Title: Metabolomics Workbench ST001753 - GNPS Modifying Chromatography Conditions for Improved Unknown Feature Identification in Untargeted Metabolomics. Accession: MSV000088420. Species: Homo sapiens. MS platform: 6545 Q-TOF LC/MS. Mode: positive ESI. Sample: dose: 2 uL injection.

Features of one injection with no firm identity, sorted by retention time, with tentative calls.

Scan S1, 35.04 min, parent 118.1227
118.1229 (rel. 280) (precursor),
100.1120 (rel. 404) (C6H14N+),
74.0964 (rel. 233) (C4H12N+),
72.0812 (rel. 492) (C4H10N+),
59.0732 (rel. 923),
58.0655 (rel. 758) (C3H8N+),
46.0655 (rel. 62) (C2H8N+),
45.0343 (rel. 363) (C2H5O+),
44.0502 (rel. 999) (C2H6N+),
42.0340 (rel. 27)
[M+H]+ of C6H15NO, probably N,N-Diethylethanolamine, CCN(CC)CCO. Class: Organonitrogen compounds.
Ranked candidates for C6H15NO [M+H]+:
- N,N-Diethylethanolamine, CCN(CC)CCO (80%)
- none of these (20%)

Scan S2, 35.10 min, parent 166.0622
166.0625 (rel. 82) (precursor),
124.0854 (rel. 33),
106.9888 (rel. 64) (C2H4O3P+),
94.0384 (rel. 21),
86.0968 (rel. 999) (C5H12N+),
80.9726 (rel. 22),
71.0728 (rel. 158),
59.0729 (rel. 37),
58.0655 (rel. 123) (C3H8N+),
43.0180 (rel. 27)
Tentative composition C5H13NO3P+. Another ion of the same compound would help confirm this.

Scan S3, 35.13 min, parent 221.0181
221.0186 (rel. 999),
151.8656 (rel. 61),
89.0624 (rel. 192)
Tentative composition C5H11NaO6P+. Possibly formed in the source.

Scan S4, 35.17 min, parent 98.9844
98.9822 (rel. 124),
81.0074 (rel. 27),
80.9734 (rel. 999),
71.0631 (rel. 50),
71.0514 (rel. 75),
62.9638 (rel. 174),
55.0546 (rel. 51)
Likely inorganic or metal-containing ion.

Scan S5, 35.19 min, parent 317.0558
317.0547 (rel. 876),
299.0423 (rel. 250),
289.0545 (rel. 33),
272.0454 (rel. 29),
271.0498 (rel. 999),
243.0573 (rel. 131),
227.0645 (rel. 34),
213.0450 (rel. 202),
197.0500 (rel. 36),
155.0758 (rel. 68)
Losses from the precursor: CH2O2 to 271.0498. Ranked ion formulas (unconfirmed): C10H13N4O6S+ (76% of fragment height). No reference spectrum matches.

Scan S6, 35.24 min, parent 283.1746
266.0900 (rel. 95),
264.8268 (rel. 67),
255.1224 (rel. 73),
177.0845 (rel. 170),
137.1059 (rel. 84),
133.0838 (rel. 108),
124.9991 (rel. 318),
101.0391 (rel. 171) (C8H5+),
89.0590 (rel. 626) (C4H9O2+),
45.0342 (rel. 999) (C2H5O+)
Ion C12H27O7+, likely [M+H]+ of C12H26O7; structure open. Class: Organooxygen compounds. This scan alone may not settle the call.
Ranked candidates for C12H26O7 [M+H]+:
- Hexaethylene glycol, OCCOCCOCCOCCOCCOCCO (31%)
- none of these (69%)

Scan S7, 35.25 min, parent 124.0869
124.0873 (rel. 899) (precursor),
107.0591 (rel. 38),
98.9845 (rel. 69),
83.0981 (rel. 25),
83.0619 (rel. 692),
81.0456 (rel. 53),
67.0983 (rel. 36),
66.0318 (rel. 81),
45.0332 (rel. 80),
42.0344 (rel. 999) (C2H4N+)
The ion is C6H10N3+. This scan alone may not settle the call.

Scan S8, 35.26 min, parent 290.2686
290.2682 (rel. 955) (precursor),
272.2488 (rel. 99),
242.2479 (rel. 999) (C15H32NO+),
118.0856 (rel. 189) (C5H12NO2+),
88.0734 (rel. 113),
74.0603 (rel. 102) (C3H8NO+),
71.0859 (rel. 327) (C5H11+),
58.0646 (rel. 175) (C3H8N+),
57.0699 (rel. 161) (C4H9+),
56.0500 (rel. 297) (C3H6N+)
Tentatively N,N-bis(2-hydroxyethyl)dodecan-1-amine oxide, CCCCCCCCCCCC[N+]([O-])(CCO)CCO or a related isomer (C16H35NO3, [M+H]+). Class: Organonitrogen compounds.
Ranked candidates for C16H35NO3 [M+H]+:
- N,N-bis(2-hydroxyethyl)dodecan-1-amine oxide, CCCCCCCCCCCC[N+]([O-])(CCO)CCO (30%)
- none of these (70%)

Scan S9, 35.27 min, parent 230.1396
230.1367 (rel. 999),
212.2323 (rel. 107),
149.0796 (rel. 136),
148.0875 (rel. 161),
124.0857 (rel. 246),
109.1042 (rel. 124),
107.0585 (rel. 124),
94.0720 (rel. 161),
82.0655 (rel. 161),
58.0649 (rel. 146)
Small ions: 82.0655 C5H8N+, 58.0649 C3H8N+. No confident formula. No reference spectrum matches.

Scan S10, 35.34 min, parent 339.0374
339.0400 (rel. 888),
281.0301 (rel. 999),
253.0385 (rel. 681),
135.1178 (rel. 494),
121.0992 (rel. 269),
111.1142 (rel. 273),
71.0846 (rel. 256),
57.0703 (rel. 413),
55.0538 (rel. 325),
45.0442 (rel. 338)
Small ions: 71.0846 C5H11+, 57.0703 C4H9+, 55.0538 C4H7+. No confident formula. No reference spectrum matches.

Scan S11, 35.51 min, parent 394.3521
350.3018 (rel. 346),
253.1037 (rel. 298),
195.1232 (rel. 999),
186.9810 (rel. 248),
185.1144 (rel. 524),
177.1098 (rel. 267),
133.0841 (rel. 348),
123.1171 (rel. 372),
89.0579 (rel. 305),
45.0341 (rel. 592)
Tentative composition C21H48NO5+. The call may need more than this one scan.

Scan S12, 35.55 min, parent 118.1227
118.1214 (rel. 193) (precursor),
100.1121 (rel. 396) (C6H14N+),
74.0966 (rel. 133) (C4H12N+),
72.0810 (rel. 506) (C4H10N+),
70.0657 (rel. 28),
59.0732 (rel. 999),
58.0656 (rel. 598) (C3H8N+),
46.0654 (rel. 65) (C2H8N+),
45.0338 (rel. 277) (C2H5O+),
44.0503 (rel. 590) (C2H6N+)
[M+H]+ of C6H15NO, probably N,N-Diethylethanolamine, CCN(CC)CCO. Class: Organonitrogen compounds.
Ranked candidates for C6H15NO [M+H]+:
- N,N-Diethylethanolamine, CCN(CC)CCO (80%)
- none of these (20%)

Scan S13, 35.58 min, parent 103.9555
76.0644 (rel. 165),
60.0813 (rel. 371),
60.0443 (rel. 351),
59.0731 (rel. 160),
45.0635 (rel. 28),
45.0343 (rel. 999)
No confident formula. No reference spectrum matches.

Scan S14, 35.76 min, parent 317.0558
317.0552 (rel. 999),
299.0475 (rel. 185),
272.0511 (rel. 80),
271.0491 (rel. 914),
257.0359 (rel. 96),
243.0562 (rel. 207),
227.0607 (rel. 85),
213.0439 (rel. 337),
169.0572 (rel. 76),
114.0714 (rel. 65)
Losses from the precursor: CH2O2 to 271.0491, C2H2O3 to 243.0562. Ranked ion formulas (unconfirmed): C15H10FN2O5+ (65% of fragment height). Top candidate: [M+H]+ of C15H9FN2O5. Assuming C15H10FN2O5+: fragments: 299.0475 C15H8FN2O4+, 271.0491 C14H8FN2O3+, 257.0359 C13H6FN2O3+, 243.0562 C13H8FN2O2+, 227.0607 C13H8FN2O+. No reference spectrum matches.

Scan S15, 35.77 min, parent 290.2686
290.2691 (rel. 999) (precursor),
242.2485 (rel. 835) (C15H32NO+),
122.0797 (rel. 91),
118.0858 (rel. 233) (C5H12NO2+),
100.1111 (rel. 98) (C6H14N+),
88.0750 (rel. 187) (C4H10NO+),
74.0596 (rel. 222) (C3H8NO+),
57.0688 (rel. 116) (C4H9+),
56.0492 (rel. 157) (C3H6N+),
46.0290 (rel. 96) (CH4NO+)
Tentatively N,N-bis(2-hydroxyethyl)dodecan-1-amine oxide, CCCCCCCCCCCC[N+]([O-])(CCO)CCO or a related isomer (C16H35NO3, [M+H]+). Class: Organonitrogen compounds.
Ranked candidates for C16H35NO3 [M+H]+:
- N,N-bis(2-hydroxyethyl)dodecan-1-amine oxide, CCCCCCCCCCCC[N+]([O-])(CCO)CCO (30%)
- none of these (70%)

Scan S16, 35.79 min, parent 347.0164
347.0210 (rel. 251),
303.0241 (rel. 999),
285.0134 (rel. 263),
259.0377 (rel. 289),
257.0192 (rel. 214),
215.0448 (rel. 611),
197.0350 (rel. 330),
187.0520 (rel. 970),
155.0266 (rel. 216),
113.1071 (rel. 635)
Small ions: 113.1071 C6H13N2+. No confident formula. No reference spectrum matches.

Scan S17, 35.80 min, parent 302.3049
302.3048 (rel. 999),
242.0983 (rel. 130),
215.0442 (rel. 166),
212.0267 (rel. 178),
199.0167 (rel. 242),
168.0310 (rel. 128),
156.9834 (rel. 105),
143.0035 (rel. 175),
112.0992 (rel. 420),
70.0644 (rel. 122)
Tentative composition C18H40NO2+. Some main peaks are unassigned, so the spectrum may be mixed.

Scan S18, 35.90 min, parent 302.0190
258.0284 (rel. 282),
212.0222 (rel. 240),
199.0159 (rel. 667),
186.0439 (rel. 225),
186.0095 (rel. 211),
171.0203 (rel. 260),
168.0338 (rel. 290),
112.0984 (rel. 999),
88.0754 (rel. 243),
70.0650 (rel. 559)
Losses from the precursor: CO2 to 258.0284. Small ions: 88.0754 C4H10NO+, 70.0650 C4H8N+. No confident formula. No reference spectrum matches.

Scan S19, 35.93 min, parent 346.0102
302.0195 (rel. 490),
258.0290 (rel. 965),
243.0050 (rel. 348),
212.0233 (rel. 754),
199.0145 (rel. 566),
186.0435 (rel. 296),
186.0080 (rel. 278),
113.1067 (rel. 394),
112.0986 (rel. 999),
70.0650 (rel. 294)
Losses from the precursor: CO2 to 302.0195. Small ions: 113.1067 C6H13N2+, 70.0650 C4H8N+. No confident formula. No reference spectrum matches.

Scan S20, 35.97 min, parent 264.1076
202.0681 (rel. 562),
165.1127 (rel. 517) (C7H17O4+),
156.0637 (rel. 779),
143.0540 (rel. 644),
138.0538 (rel. 581) (C7H8NO2+),
97.0274 (rel. 643) (C5H5O2+),
84.0456 (rel. 619),
81.0333 (rel. 999) (C5H5O+),
67.0539 (rel. 453) (C5H7+),
56.0490 (rel. 804) (C3H6N+)
Tentative composition C10H18NO7+.
Ranked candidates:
- C=C(C)C(=O)NOC1C(O)C(O)OC(CO)C1O as [M+H]+ (5%)
- CC(OCC1OC(O)C(O)C(O)C1O)C(N)C(=O)O as [M+H-H2O]+ (3%)
- O=C1CC(OC2OC(CO)C(O)C(O)C2O)CN1 as [M+H]+ (3%)
- none of these (89%)

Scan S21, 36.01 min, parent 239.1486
221.1402 (rel. 33),
211.0006 (rel. 42),
133.0846 (rel. 102),
89.0597 (rel. 425) (C4H9O2+),
87.0429 (rel. 49) (C4H7O2+),
71.0500 (rel. 27),
45.0341 (rel. 999) (C2H5O+)
[M+H]+ of C10H22O6; probably pentaethylene glycol, OCCOCCOCCOCCOCCO or a near isomer. Class: Organooxygen compounds.
Ranked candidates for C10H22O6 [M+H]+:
- pentaethylene glycol, OCCOCCOCCOCCOCCO (38%)
- none of these (62%)

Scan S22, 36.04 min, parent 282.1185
246.0950 (rel. 544),
202.0718 (rel. 366) (C8H12NO5+),
140.0713 (rel. 676) (C7H10NO2+),
132.0635 (rel. 519),
120.0647 (rel. 999) (C4H10NO3+),
112.0388 (rel. 447) (C5H6NO2+),
102.0532 (rel. 431),
88.0389 (rel. 353) (C3H6NO2+),
86.0608 (rel. 366) (C4H8NO+),
85.0697 (rel. 324)
Tentative composition C10H20NO8+. This scan alone may not settle the call.

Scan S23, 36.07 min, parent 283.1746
220.1396 (rel. 127),
201.0926 (rel. 105),
187.0733 (rel. 51),
177.0855 (rel. 100),
145.0689 (rel. 168),
133.0872 (rel. 97),
89.0601 (rel. 563) (C4H9O2+),
88.0402 (rel. 61),
45.0593 (rel. 41),
45.0342 (rel. 999) (C2H5O+)
[M+H]+ of C12H26O7, probably Hexaethylene glycol, OCCOCCOCCOCCOCCOCCO. Class: Organooxygen compounds. This scan alone may not settle the call.
Ranked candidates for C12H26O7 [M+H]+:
- Hexaethylene glycol, OCCOCCOCCOCCOCCOCCO (81%)
- none of these (19%)

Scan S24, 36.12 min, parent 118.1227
118.1224 (rel. 170) (precursor),
100.1119 (rel. 404) (C6H14N+),
90.0905 (rel. 27),
74.0966 (rel. 208) (C4H12N+),
72.0811 (rel. 439) (C4H10N+),
59.0733 (rel. 999),
58.0653 (rel. 825) (C3H8N+),
46.0661 (rel. 115),
45.0343 (rel. 371) (C2H5O+),
44.0501 (rel. 699) (C2H6N+)
[M+H]+ of C6H15NO, probably N,N-Diethylethanolamine, CCN(CC)CCO. Class: Organonitrogen compounds.
Ranked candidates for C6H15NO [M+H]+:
- N,N-Diethylethanolamine, CCN(CC)CCO (80%)
- none of these (20%)

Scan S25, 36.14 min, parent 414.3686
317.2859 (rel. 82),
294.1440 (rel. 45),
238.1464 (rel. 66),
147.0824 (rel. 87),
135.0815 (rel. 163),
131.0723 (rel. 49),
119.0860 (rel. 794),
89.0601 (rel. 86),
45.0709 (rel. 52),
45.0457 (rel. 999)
Small ions: 119.0860 C9H11+, 89.0601 C4H9O2+. No confident formula. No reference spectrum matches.

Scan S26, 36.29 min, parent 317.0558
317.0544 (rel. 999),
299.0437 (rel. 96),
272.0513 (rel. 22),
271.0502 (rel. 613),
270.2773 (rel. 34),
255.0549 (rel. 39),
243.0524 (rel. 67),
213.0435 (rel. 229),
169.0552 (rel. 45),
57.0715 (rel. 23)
Losses from the precursor: H2O to 299.0437, CH2O2 to 271.0502. Ranked ion formulas (unconfirmed): C10H13N4O6S+ (74% of fragment height). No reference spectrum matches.

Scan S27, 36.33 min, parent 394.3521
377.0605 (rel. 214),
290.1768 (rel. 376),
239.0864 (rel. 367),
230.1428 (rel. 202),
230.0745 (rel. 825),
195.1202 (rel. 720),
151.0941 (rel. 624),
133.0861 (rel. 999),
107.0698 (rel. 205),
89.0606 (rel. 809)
Tentative composition C21H48NO5+. The call may need more than this one scan. Some main peaks are unassigned, so the spectrum may be mixed.

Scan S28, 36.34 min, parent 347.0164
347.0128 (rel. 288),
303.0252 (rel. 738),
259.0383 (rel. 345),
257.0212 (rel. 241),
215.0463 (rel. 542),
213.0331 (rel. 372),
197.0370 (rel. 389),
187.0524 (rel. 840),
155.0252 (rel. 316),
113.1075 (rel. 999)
Losses from the precursor: CO2 to 303.0252. Small ions: 113.1075 C6H13N2+. No confident formula. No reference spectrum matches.

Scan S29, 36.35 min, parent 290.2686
290.2667 (rel. 999) (precursor),
242.2471 (rel. 887) (C15H32NO+),
140.0034 (rel. 103),
122.0807 (rel. 243) (C4H12NO3+),
88.0748 (rel. 103) (C4H10NO+),
85.1008 (rel. 247) (C6H13+),
74.0609 (rel. 204),
58.0652 (rel. 251) (C3H8N+),
57.0697 (rel. 187) (C4H9+),
43.0542 (rel. 99) (C3H7+)
Tentatively N,N-bis(2-hydroxyethyl)dodecan-1-amine oxide, CCCCCCCCCCCC[N+]([O-])(CCO)CCO or a related isomer (C16H35NO3, [M+H]+). Class: Organonitrogen compounds.
Ranked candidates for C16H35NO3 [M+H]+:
- N,N-bis(2-hydroxyethyl)dodecan-1-amine oxide, CCCCCCCCCCCC[N+]([O-])(CCO)CCO (51%)
- none of these (49%)

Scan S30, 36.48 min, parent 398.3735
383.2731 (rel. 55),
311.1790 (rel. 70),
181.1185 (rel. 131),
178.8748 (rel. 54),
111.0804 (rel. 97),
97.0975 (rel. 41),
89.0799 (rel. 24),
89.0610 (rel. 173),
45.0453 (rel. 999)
Ranked ion formulas (unconfirmed): C23H48N3O2+ (40% of fragment height). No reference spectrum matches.

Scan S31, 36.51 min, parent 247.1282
230.1000 (rel. 244),
229.2334 (rel. 183),
144.0645 (rel. 137) (C6H10NO3+),
130.0496 (rel. 359) (C5H8NO3+),
124.0835 (rel. 149),
118.0858 (rel. 140) (C5H12NO2+),
88.0767 (rel. 158),
84.0453 (rel. 306),
72.0807 (rel. 999) (C4H10N+),
70.0647 (rel. 155) (C4H8N+)
Ion C10H19N2O5+, likely [M+H]+ of C10H18N2O5; structure open. Class: Carboxylic acids and derivatives. This scan alone may not settle the call.
Ranked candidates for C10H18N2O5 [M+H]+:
- gamma-glutamylvaline, CC(C)C(NC(=O)CCC(N)C(=O)O)C(=O)O (41%)
- 2-amino-5-[[(1S)-1-carboxybutyl]amino]-5-oxopentanoic acid, CCCC(NC(=O)CCC(N)C(=O)O)C(=O)O (7%)
- H-glu-val-oh, CC(C)C(NC(=O)C(N)CCC(=O)O)C(=O)O (4%)
- none of these (48%)

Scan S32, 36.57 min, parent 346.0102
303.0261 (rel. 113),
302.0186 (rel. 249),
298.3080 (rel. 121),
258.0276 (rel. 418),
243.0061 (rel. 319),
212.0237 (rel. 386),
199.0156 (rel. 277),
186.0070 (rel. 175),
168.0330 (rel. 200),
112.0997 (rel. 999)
Losses from the precursor: CO2 to 302.0186. No confident formula. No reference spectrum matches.

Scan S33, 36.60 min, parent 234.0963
216.1927 (rel. 357),
188.0898 (rel. 844),
168.0632 (rel. 345),
143.0566 (rel. 650),
97.0280 (rel. 495) (C5H5O2+),
87.0327 (rel. 615),
86.0600 (rel. 999) (C4H8NO+),
84.0446 (rel. 430) (C4H6NO+),
74.0593 (rel. 520) (C3H8NO+),
44.0498 (rel. 552) (C2H6N+)
Tentative composition C9H16NO6+.

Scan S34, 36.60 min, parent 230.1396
230.1399 (rel. 999) (precursor),
213.1136 (rel. 73) (C12H13N4+),
212.2364 (rel. 76),
189.1109 (rel. 84),
149.0799 (rel. 90),
124.0871 (rel. 530) (C6H10N3+),
82.0648 (rel. 67) (C5H8N+),
71.0840 (rel. 76),
58.0654 (rel. 150) (C3H8N+),
57.0704 (rel. 102) (C4H9+)
The ion is C12H16N5+. Class: Diazines. This scan alone may not settle the call.
